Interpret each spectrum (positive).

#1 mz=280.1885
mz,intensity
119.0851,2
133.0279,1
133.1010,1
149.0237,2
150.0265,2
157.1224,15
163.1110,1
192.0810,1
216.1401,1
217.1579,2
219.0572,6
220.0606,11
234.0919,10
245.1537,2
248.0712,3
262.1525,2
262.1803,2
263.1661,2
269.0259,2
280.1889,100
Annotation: The ion is C14H27NNaO3+. Another ion of the same compound would help confirm this. RT 487 s.

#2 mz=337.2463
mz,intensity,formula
95.0857,4,C7H11+
109.0651,4,C7H9O+
126.0527,50,C4H9NNaO2+
133.1016,4,C10H13+
147.0805,4,C10H11O+
157.1019,5,C12H13+
159.1174,5,C12H15+
161.0969,5,C11H13O+
171.1172,4,C13H15+
173.1335,5,C13H17+
212.2011,44,C13H26NO+
213.1280,4,
217.1232,4,
227.1443,4,
231.1385,5,
234.1831,48,C13H25NNaO+
245.1543,7,
255.1396,4,
259.1343,5,
273.1024,12,
273.1502,10,
279.2410,67,C15H32N2NaO+ loss of C2H2O2
291.1117,15,
291.1593,9,
301.1454,8,
319.1554,14,
319.1919,5,
337.2480,100,C17H34N2NaO3+ (precursor)
Annotation: Tentative composition C17H34N2NaO3+. Estimated probability 0.59. RT 428 s.
Structure candidates for C17H34N2O3 [M+Na]+, most likely first: 2-[3-(decanoylamino)propyl-dimethylazaniumyl]acetate, CCCCCCCCCC(=O)NCCC[N+](C)(C)CC(=O)[O-] 17% | CCCCCCCCCCC(=O)NCCN(CC)CC(=O)O (in silico) 5% | none of these 78%

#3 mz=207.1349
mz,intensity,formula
81.0701,7,C6H9+
91.0543,5,C7H7+
93.0699,6,C7H9+
95.0491,3,C6H7O+
95.0857,7,C7H11+
105.0701,7,C8H9+
107.0857,9,C8H11+
109.0650,3,C7H9O+ loss of C4H11NaO
119.0856,9,C9H11+ loss of C2H9NaO2
121.1012,6,C9H13+ loss of C2H7NaO2
123.0806,8,C8H11O+ loss of C3H9NaO
133.1013,7,C10H13+ loss of CH7NaO2
137.0603,3,
137.0964,3,C9H13O+ loss of C2H7NaO
137.1333,3,C10H17+ loss of CH3NaO2
147.0804,5,
147.1167,14,C11H15+ loss of H5NaO2
149.0961,8,
151.0752,3,
161.0963,6,
161.1329,13,
165.1275,10,C11H17O+ loss of H3NaO
171.1171,6,
179.1435,3,
189.0910,8,
189.1274,18,
189.1642,4,
207.1368,100,C11H20NaO2+ (precursor)
Annotation: Tentative composition C11H20NaO2+. Another ion of the same compound would help confirm this. Estimated probability 0.76. RT 467 s.

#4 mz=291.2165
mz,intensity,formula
81.0700,54,C6H9+
97.0649,31,C6H9O+
99.0804,62,C6H11O+
105.0698,26,C8H9+
107.0854,25,C8H11+
115.0757,72,C6H11O2+
119.0856,28,C9H11+
133.1008,30,C10H13+
145.1011,35,C11H13+
157.1013,33,C12H13+
157.1225,100,C9H17O2+
159.1170,25,C12H15+
171.1170,38,
173.1324,30,C13H17+
185.0956,23,
185.1320,28,
203.1053,25,
213.1277,24,
217.1228,26,
227.1425,32,
231.1379,23,
245.1184,25,
245.1538,59,
249.1854,42,
256.1631,46,
273.1123,31,
273.1481,78,
273.1842,26,
Annotation: Likely formula C15H30O5 ([M+H]+, ion C15H31O5+). This scan alone may not settle the call. Estimated probability 0.79. RT 445 s.

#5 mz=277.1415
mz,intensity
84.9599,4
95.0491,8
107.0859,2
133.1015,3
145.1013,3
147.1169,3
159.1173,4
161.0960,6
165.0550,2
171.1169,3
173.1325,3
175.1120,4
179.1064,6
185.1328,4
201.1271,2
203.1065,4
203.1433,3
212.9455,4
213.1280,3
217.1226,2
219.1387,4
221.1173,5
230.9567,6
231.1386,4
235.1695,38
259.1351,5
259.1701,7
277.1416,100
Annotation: Tentative composition C14H22NaO4+. This scan alone may not settle the call. RT 464 s.

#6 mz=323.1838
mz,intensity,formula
81.0701,3,C6H9+
93.0700,3,C7H9+
107.0857,4,C8H11+
109.0651,3,C7H9O+
109.1013,5,C8H13+
119.0857,4,C9H11+
133.1011,6,C10H13+
139.0754,3,C8H11O2+
145.1011,4,C11H13+
147.0812,3,C10H11O+
147.1167,6,C11H15+
159.1169,5,C12H15+
161.0965,3,C11H13O+
171.1163,5,C13H15+
175.1116,3,C12H15O+
175.1485,3,C13H19+
189.1276,4,C13H17O+
205.1222,4,C13H17O2+
241.1598,3,
245.1540,4,C16H21O2+ loss of H7NaO3
259.1699,7,
277.1438,3,
277.1795,6,
287.1642,7,
305.1409,4,
305.1749,13,
306.1780,3,
323.1834,100,C16H28NaO5+ (precursor)
Annotation: Tentative composition C16H28NaO5+. This scan alone may not settle the call. Estimated probability 0.63. RT 478 s.

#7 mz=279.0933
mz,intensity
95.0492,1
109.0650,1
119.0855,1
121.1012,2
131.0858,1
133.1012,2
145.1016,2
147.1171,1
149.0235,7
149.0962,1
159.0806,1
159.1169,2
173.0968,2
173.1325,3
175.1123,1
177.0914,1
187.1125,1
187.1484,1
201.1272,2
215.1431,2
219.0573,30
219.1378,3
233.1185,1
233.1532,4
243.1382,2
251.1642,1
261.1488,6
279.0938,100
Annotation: The ion is C18H16OP+. RT 422 s.

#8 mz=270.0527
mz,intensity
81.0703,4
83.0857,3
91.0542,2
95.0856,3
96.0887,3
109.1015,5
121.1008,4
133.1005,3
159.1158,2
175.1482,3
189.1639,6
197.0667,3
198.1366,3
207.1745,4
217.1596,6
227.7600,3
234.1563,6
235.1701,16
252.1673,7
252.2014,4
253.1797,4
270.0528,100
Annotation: Low-mass fragments fit 95.0856 C7H11+, 91.0542 C7H7+, 83.0857 C6H11+, 81.0703 C6H9+. RT 517 s.

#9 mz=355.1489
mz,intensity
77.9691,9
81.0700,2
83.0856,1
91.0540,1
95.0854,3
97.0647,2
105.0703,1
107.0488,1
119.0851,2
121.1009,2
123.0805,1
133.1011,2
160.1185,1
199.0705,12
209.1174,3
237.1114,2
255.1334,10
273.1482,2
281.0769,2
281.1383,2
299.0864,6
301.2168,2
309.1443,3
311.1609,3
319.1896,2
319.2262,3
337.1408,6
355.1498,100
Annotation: Precursor loses CH2O2 to 309.1443, C4H8 to 299.0864. Low-mass fragments fit 133.1011 C10H13+, 123.0805 C8H11O+, 121.1009 C9H13+, 107.0488 C7H7O+, 105.0703 C8H9+, 97.0647 C6H9O+, 95.0854 C7H11+, 91.0540 C7H7+, 83.0856 C6H11+, 81.0700 C6H9+. RT 557 s.

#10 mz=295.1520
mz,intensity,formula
81.0703,5,C6H9+
93.0702,6,C7H9+
95.0857,6,C7H11+
107.0857,7,C8H11+
109.0653,4,C7H9O+
109.1014,6,C8H13+
119.0857,6,C9H11+
121.1012,5,C9H13+
123.0805,4,C8H11O+
133.1016,6,C10H13+
137.0963,5,C9H13O+
147.1172,6,C11H15+
159.1172,5,C12H15+
161.1329,6,C12H17+
171.1175,6,C13H15+
175.1124,7,C12H15O+
185.1331,5,
189.1275,9,C13H17O+
217.1224,7,C14H17O2+ loss of H7NaO3
219.0574,5,
221.1176,7,C13H17O3+ loss of CH7NaO2
231.1387,7,
235.1334,6,C14H19O3+ loss of H5NaO2
249.1488,7,
259.1339,7,
277.1447,12,
277.1808,9,
295.1529,100,C14H24NaO5+ (precursor)
Annotation: The ion is C14H24NaO5+. Another ion of the same compound would help confirm this. Estimated probability 0.98. RT 451 s.

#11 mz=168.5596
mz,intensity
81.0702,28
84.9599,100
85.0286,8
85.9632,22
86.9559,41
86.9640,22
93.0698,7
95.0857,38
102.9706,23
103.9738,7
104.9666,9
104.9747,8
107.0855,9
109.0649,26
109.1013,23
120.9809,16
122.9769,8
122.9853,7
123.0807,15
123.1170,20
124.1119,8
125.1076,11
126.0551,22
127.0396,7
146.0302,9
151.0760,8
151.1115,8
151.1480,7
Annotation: Reads as inorganic or metal-containing ion. This scan alone may not settle the call. Estimated probability 0.78. RT 452 s.

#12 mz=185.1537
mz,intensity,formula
75.0443,14,C3H7O2+
79.0545,5,C6H7+
81.0701,18,C6H9+
83.0858,8,C6H11+
84.9598,100,
85.0649,24,C5H9O+
93.0699,16,C7H9+ loss of C4H12O2
95.0856,41,C7H11+ loss of C4H10O2
97.0648,7,C6H9O+ loss of C5H12O
97.1014,6,C7H13+ loss of C4H8O2
99.0805,6,C6H11O+ loss of C5H10O
102.0915,6,
102.9704,27,
103.0948,5,
107.0855,16,C8H11+ loss of C3H10O2
109.1013,36,C8H13+ loss of C3H8O2
111.0804,10,C7H11O+ loss of C4H10O
113.0962,6,C7H13O+ loss of C4H8O
120.9808,19,
121.1014,9,C9H13+ loss of C2H8O2
123.1169,10,C9H15+ loss of C2H6O2
134.0128,6,
143.9969,22,
149.1327,18,C11H17+ loss of 2 H2O
162.0075,31,
167.1433,26,C11H19O+ loss of H2O
180.0183,5,
185.1540,5,C11H21O2+ (precursor)
Annotation: Likely formula C11H20O2 ([M+H]+, ion C11H21O2+). Estimated probability 0.87. RT 479 s.

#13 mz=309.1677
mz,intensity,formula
85.0287,3,C4H5O2+
93.0699,2,C7H9+
95.0856,3,C7H11+
107.0856,3,C8H11+
109.0647,3,C7H9O+
119.0856,3,C9H11+
121.1012,3,C9H13+
123.0802,2,C8H11O+
131.0856,2,C10H11+
133.1013,4,C10H13+
135.0801,3,C9H11O+
149.0597,2,C9H9O2+
157.1014,2,C12H13+
161.0964,11,C11H13O+
165.0910,2,C10H13O2+
171.1173,4,C13H15+
175.1115,3,C12H15O+
189.1280,2,C13H17O+
203.1435,3,C14H19O+
209.1538,6,C13H21O2+
231.1388,2,C15H19O2+ loss of H7NaO3
245.1541,3,
263.1648,3,
273.1478,2,
273.1845,3,
291.1600,6,
291.1960,8,
309.1676,100,C15H26NaO5+ (precursor)
Annotation: Likely formula C15H26O5 ([M+Na]+, ion C15H26NaO5+). Another ion of the same compound would help confirm this. Estimated probability 0.89. RT 489 s.

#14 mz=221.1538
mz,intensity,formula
81.0702,18,C6H9+
90.9767,75,
93.0700,20,C7H9+
95.0857,26,C7H11+
97.0649,12,C6H9O+
99.0440,22,C5H7O2+
105.0700,23,C8H9+
107.0854,27,C8H11+
119.0856,36,C9H11+
121.1014,14,C9H13+
123.0805,46,C8H11O+ loss of C6H10O
133.1013,38,C10H13+ loss of C4H8O2
137.0597,18,C8H9O2+ loss of C6H12
137.0962,24,C9H13O+ loss of C5H8O
147.1167,25,C11H15+ loss of C3H6O2
161.0961,75,C11H13O+ loss of C3H8O
161.1327,26,C12H17+ loss of C2H4O2
163.1120,15,C11H15O+ loss of C3H6O
165.0547,39,
175.1116,37,C12H15O+ loss of C2H6O
175.1481,45,C13H19+ loss of CH2O2
179.1067,64,C11H15O2+ loss of C3H6
185.1323,31,C14H17+ loss of 2 H2O
193.1227,17,C12H17O2+ loss of C2H4
193.1586,16,C13H21O+ loss of CO
203.1062,20,
203.1432,39,C14H19O+ loss of H2O
221.1533,100,C14H21O2+ (precursor)
Annotation: The ion is C14H21O2+. Estimated probability 1.00. RT 492 s.

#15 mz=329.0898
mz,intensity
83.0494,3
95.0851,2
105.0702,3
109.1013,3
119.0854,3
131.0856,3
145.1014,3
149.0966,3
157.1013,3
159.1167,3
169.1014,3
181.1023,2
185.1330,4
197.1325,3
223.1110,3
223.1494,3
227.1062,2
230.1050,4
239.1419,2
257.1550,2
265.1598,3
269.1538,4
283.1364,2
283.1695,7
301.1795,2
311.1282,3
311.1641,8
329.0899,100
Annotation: Tentative composition C18H14N2NaO3+. Another ion of the same compound would help confirm this. RT 432 s.

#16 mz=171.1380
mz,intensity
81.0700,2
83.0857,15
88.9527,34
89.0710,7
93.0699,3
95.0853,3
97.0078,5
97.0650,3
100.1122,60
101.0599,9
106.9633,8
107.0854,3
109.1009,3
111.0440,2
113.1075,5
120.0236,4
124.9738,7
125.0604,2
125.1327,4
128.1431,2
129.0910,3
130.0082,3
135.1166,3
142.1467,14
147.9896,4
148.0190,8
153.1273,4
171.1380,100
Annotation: Likely formula C10H18O2 ([M+H]+, ion C10H19O2+). RT 519 s.

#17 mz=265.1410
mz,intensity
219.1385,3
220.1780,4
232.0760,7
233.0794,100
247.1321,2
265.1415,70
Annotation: The ion is C13H22NaO4+. Another ion of the same compound would help confirm this. Some main peaks are unassigned, so the spectrum may be mixed. RT 439 s.

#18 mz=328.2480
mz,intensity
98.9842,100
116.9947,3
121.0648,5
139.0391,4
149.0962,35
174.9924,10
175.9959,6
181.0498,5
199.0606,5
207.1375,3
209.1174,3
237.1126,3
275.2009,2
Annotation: Tentative composition C18H34NO4+. Another ion of the same compound would help confirm this. Some main peaks are unassigned, so the spectrum may be mixed. RT 558 s.

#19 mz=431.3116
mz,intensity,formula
146.0812,5,C6H12NO3+
206.1025,8,C8H16NO5+
226.2168,100,C14H28NO+
254.2481,19,C16H32NO+
298.2744,28,C18H36NO2+
312.2537,8,C18H34NO3+
Annotation: Likely formula C22H42N2O6 ([M+H]+, ion C22H43N2O6+). Estimated probability 0.80. RT 565 s.
Structure candidates for C22H42N2O6 [M+H]+, most likely first: CCCCCCCCCCCC(=O)NCCN(CCOCCC(=O)O)CCC(=O)O 46% | none of these 54%

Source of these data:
Source given for the study: environmental samples
MS platform: Q Exactive
This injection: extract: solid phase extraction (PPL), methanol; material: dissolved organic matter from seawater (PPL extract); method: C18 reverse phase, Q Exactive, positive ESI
Dataset: Lab ETNP 2017 and 2018
Tags: DOM, marine metabolomes
